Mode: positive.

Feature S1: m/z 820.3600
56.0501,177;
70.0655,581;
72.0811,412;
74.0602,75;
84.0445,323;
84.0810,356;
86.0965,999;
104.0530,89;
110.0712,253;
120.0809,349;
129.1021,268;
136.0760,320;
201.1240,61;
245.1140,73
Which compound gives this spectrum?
Low-mass fragments fit 120.0809 C8H10N+, 86.0965 C5H12N+, 84.0810 C5H10N+, 72.0811 C4H10N+, 70.0655 C4H8N+. Possible markers: 120.0809 (phenylalanine immonium), 86.0965 (leucine or isoleucine immonium), 84.0810 (lysine or pipecolate immonium). Retention time: 5.5 min.

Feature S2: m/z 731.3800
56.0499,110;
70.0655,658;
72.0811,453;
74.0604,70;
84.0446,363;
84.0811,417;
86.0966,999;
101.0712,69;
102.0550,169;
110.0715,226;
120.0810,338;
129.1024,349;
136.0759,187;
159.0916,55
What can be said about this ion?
Low-mass fragments fit 86.0966 C5H12N+, 84.0811 C5H10N+, 84.0446 C4H6NO+, 72.0811 C4H10N+, 70.0655 C4H8N+. Possible markers: 86.0966 (leucine or isoleucine immonium), 84.0811 (lysine or pipecolate immonium), 84.0446 (glutamate or glutamine fragment). Retention time: 4.1 min.

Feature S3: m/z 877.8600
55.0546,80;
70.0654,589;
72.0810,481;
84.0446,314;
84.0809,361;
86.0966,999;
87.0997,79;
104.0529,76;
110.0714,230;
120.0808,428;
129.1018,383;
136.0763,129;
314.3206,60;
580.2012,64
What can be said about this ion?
Low-mass fragments fit 120.0808 C8H10N+, 86.0966 C5H12N+, 84.0809 C5H10N+, 72.0810 C4H10N+, 70.0654 C4H8N+. Possible markers: 120.0808 (phenylalanine immonium), 86.0966 (leucine or isoleucine immonium), 84.0809 (lysine or pipecolate immonium). Retention time: 5.6 min.

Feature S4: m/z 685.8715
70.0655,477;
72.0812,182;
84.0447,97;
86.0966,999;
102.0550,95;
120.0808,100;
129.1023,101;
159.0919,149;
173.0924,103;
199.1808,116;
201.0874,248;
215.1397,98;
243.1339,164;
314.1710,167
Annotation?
Low-mass fragments fit 173.0924 C7H13N2O3+, 159.0919 C10H11N2+, 86.0966 C5H12N+, 72.0812 C4H10N+, 70.0655 C4H8N+. Possible markers: 86.0966 (leucine or isoleucine immonium), 70.0655 (proline immonium). Retention time: 3.5 min.

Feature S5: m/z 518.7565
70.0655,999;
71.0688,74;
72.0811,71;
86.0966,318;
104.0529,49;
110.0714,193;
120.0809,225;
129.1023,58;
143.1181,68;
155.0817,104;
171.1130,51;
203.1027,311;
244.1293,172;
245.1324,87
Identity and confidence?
Low-mass fragments fit 155.0817 C7H11N2O2+, 120.0809 C8H10N+, 110.0714 C5H8N3+, 86.0966 C5H12N+, 70.0655 C4H8N+. Possible markers: 120.0809 (phenylalanine immonium), 110.0714 (histidine immonium), 86.0966 (leucine or isoleucine immonium). Retention time: 2.6 min.

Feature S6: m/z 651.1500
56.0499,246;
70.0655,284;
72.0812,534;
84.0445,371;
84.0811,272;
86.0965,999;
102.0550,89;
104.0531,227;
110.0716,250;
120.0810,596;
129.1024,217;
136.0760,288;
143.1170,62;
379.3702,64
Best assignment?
Low-mass fragments fit 136.0760 C8H10NO+, 120.0810 C8H10N+, 86.0965 C5H12N+, 84.0445 C4H6NO+, 72.0812 C4H10N+. Possible markers: 136.0760 (tyrosine immonium), 120.0810 (phenylalanine immonium), 86.0965 (leucine or isoleucine immonium). Retention time: 5.7 min.

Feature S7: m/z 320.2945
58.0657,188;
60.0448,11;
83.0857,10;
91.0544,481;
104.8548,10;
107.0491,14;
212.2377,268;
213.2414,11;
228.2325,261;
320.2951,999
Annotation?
Ion C21H38NO+, likely [M]+ of C21H38NO; structure open. Likely class: Benzene and substituted derivatives. Retention time: 5.6 min.
Candidates for C21H38NO [M]+, with the chance of each: benzyl-(12-hydroxydodecyl)-dimethylazanium, C[N+](C)(CCCCCCCCCCCCO)Cc1ccccc1 (30%); benzyl-(2-hydroxydodecyl)-dimethylazanium, CCCCCCCCCCC(O)C[N+](C)(C)Cc1ccccc1 (12%); benzyl-(11-hydroxydodecyl)-dimethylazanium, CC(O)CCCCCCCCCC[N+](C)(C)Cc1ccccc1 (10%); something else (48%)

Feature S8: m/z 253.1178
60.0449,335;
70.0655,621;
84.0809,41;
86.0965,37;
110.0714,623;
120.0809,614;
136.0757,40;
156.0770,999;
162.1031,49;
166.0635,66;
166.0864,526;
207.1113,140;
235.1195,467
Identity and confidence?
Fragments: 166.0864 C9H12NO2+, 120.0809 C8H10N+, 70.0655 C4H8N+. [M+H]+ of C12H16N2O4; probably Ser-phe, NC(CO)C(=O)NC(Cc1ccccc1)C(=O)O or a near isomer. Retention time: 0.9 min.

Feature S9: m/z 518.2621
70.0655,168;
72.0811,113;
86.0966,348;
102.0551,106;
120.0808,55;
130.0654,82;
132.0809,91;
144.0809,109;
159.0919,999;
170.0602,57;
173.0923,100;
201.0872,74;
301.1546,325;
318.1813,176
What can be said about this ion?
Ion formula probably C25H36N5O7+. This ion alone may not settle the call. Retention time: 3.2 min.

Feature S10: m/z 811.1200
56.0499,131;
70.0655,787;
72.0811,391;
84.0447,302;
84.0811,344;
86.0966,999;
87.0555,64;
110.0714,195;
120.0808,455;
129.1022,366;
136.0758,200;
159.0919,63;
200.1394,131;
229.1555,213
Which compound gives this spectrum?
Low-mass fragments fit 120.0808 C8H10N+, 86.0966 C5H12N+, 84.0811 C5H10N+, 72.0811 C4H10N+, 70.0655 C4H8N+. Possible markers: 120.0808 (phenylalanine immonium), 86.0966 (leucine or isoleucine immonium), 84.0811 (lysine or pipecolate immonium). Retention time: 5.1 min.

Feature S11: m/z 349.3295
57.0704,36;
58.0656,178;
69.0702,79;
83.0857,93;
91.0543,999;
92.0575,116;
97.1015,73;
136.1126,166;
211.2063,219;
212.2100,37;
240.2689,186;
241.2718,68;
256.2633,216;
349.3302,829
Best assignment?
Ion C23H42NO+, likely [M]+ of C23H42NO; structure open. Likely class: Benzene and substituted derivatives. The selected precursor is its M+1 isotope peak. Retention time: 5.5 min.

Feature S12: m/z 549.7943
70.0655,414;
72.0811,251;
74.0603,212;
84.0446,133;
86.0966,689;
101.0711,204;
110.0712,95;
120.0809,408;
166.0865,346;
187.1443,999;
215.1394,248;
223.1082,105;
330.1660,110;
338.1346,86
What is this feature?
Low-mass fragments fit 120.0809 C8H10N+, 86.0966 C5H12N+, 74.0603 C3H8NO+, 72.0811 C4H10N+, 70.0655 C4H8N+. Possible markers: 120.0809 (phenylalanine immonium), 86.0966 (leucine or isoleucine immonium), 70.0655 (proline immonium). Retention time: 2.9 min.

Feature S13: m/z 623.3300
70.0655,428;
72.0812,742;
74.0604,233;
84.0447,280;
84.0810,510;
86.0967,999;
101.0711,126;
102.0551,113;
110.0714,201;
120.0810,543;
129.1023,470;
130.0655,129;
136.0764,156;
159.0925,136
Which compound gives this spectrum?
Low-mass fragments fit 120.0810 C8H10N+, 86.0967 C5H12N+, 84.0810 C5H10N+, 72.0812 C4H10N+, 70.0655 C4H8N+. Possible markers: 120.0810 (phenylalanine immonium), 86.0967 (leucine or isoleucine immonium), 84.0810 (lysine or pipecolate immonium). Retention time: 3.9 min.

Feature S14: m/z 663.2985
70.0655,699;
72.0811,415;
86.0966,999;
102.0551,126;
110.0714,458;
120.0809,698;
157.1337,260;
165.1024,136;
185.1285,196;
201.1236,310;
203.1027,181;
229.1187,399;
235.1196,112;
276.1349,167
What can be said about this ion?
Low-mass fragments fit 120.0809 C8H10N+, 110.0714 C5H8N3+, 86.0966 C5H12N+, 72.0811 C4H10N+, 70.0655 C4H8N+. Possible markers: 120.0809 (phenylalanine immonium), 110.0714 (histidine immonium), 86.0966 (leucine or isoleucine immonium). Ranked ion formulas (unconfirmed): C30H43N6O11+ 0.09. Retention time: 2.8 min.

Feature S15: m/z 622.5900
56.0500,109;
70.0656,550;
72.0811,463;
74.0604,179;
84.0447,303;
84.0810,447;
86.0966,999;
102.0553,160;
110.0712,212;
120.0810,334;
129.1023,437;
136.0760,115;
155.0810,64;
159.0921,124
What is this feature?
Low-mass fragments fit 120.0810 C8H10N+, 86.0966 C5H12N+, 84.0810 C5H10N+, 72.0811 C4H10N+, 70.0656 C4H8N+. Possible markers: 120.0810 (phenylalanine immonium), 86.0966 (leucine or isoleucine immonium), 84.0810 (lysine or pipecolate immonium). Ranked ion formulas (unconfirmed): C43H76NO+ 0.24. Retention time: 4.0 min.

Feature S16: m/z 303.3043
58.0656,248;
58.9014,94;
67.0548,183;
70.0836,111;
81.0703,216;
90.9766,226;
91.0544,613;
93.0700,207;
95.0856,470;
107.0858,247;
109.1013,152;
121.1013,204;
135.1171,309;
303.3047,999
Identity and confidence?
Ion formula probably C22H39+. Retention time: 9.0 min.
Candidates for C22H40O [M+H-H2O]+, with the chance of each: 2-ethyl-3-[(2Z,5Z)-octadeca-2,5-dienyl]oxirane, CCCCCCCCCCCCC=CCC=CCC1OC1CC (8%); docosa-2,4-dienal, CCCCCCCCCCCCCCCCCC=CC=CC=O (5%); 2-dodecyl-3-[(2Z,5Z)-octa-2,5-dienyl]oxirane, CCC=CCC=CCC1OC1CCCCCCCCCCCC (4%); 2-pentadec-2-enyl-3-pent-2-enyloxirane, CCC=CCC1OC1CC=CCCCCCCCCCCCC (4%); C#CC(O)C=CCCCCCCCCCCCCCCCCC (in silico) (3%); something else (76%)

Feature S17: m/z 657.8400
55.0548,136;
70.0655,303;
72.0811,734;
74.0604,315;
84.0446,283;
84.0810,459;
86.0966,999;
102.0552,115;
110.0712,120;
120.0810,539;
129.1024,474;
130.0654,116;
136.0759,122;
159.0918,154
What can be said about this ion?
Low-mass fragments fit 120.0810 C8H10N+, 86.0966 C5H12N+, 84.0810 C5H10N+, 74.0604 C3H8NO+, 72.0811 C4H10N+. Possible markers: 120.0810 (phenylalanine immonium), 86.0966 (leucine or isoleucine immonium), 84.0810 (lysine or pipecolate immonium). Retention time: 3.9 min.

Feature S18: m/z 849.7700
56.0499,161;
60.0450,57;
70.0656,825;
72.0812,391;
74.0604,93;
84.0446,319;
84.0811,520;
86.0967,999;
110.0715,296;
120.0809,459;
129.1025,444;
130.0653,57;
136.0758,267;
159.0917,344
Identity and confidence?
Low-mass fragments fit 120.0809 C8H10N+, 86.0967 C5H12N+, 84.0811 C5H10N+, 72.0812 C4H10N+, 70.0656 C4H8N+. Possible markers: 120.0809 (phenylalanine immonium), 86.0967 (leucine or isoleucine immonium), 84.0811 (lysine or pipecolate immonium). Retention time: 4.1 min.

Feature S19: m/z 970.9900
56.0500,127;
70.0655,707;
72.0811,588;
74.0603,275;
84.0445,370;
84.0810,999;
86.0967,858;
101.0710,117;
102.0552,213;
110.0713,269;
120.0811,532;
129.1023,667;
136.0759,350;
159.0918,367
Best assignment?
Low-mass fragments fit 120.0811 C8H10N+, 86.0967 C5H12N+, 84.0810 C5H10N+, 72.0811 C4H10N+, 70.0655 C4H8N+. Possible markers: 120.0811 (phenylalanine immonium), 86.0967 (leucine or isoleucine immonium), 84.0810 (lysine or pipecolate immonium). Retention time: 4.1 min.

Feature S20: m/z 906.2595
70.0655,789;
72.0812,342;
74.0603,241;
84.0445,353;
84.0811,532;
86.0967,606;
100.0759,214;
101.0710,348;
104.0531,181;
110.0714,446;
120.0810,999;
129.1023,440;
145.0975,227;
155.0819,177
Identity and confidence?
Low-mass fragments fit 120.0810 C8H10N+, 110.0714 C5H8N3+, 86.0967 C5H12N+, 84.0811 C5H10N+, 70.0655 C4H8N+. Possible markers: 120.0810 (phenylalanine immonium), 110.0714 (histidine immonium), 86.0967 (leucine or isoleucine immonium). Retention time: 4.0 min.

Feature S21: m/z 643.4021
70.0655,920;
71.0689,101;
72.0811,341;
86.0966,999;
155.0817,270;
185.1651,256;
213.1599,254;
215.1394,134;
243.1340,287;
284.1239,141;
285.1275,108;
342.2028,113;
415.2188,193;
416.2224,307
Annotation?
Low-mass fragments fit 155.0817 C7H11N2O2+, 86.0966 C5H12N+, 72.0811 C4H10N+, 70.0655 C4H8N+. Possible markers: 86.0966 (leucine or isoleucine immonium), 70.0655 (proline immonium). Ranked ion formulas (unconfirmed): C30H55N6O9+ 0.23. Retention time: 3.2 min.

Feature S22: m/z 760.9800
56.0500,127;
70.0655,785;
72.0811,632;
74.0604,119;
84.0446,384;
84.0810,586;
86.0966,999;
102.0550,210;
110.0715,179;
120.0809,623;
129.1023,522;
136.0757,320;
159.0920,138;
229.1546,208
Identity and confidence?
Low-mass fragments fit 120.0809 C8H10N+, 86.0966 C5H12N+, 84.0810 C5H10N+, 72.0811 C4H10N+, 70.0655 C4H8N+. Possible markers: 120.0809 (phenylalanine immonium), 86.0966 (leucine or isoleucine immonium), 84.0810 (lysine or pipecolate immonium). Retention time: 4.4 min.

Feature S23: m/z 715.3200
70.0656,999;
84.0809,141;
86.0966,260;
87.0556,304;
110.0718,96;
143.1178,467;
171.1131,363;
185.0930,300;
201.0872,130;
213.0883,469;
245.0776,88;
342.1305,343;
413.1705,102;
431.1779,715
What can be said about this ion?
Low-mass fragments fit 171.1131 C8H15N2O2+, 143.1178 C7H15N2O+, 87.0556 C3H7N2O+, 86.0966 C5H12N+, 70.0656 C4H8N+. Possible markers: 86.0966 (leucine or isoleucine immonium), 70.0656 (proline immonium). Retention time: 2.0 min.

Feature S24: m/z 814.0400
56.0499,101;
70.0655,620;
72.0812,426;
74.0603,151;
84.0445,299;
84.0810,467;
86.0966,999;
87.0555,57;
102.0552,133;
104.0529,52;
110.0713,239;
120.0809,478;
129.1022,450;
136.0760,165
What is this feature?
Low-mass fragments fit 120.0809 C8H10N+, 86.0966 C5H12N+, 84.0810 C5H10N+, 72.0812 C4H10N+, 70.0655 C4H8N+. Possible markers: 120.0809 (phenylalanine immonium), 86.0966 (leucine or isoleucine immonium), 84.0810 (lysine or pipecolate immonium). Retention time: 4.1 min.

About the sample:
Source: Mus musculus
MS platform: Q Exactive
Material: ileum
Extract: methanol-water (1:1)
Method: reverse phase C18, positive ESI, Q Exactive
Study: ABX 3D Mouse Plates 1-16
Tags: 3DMouse
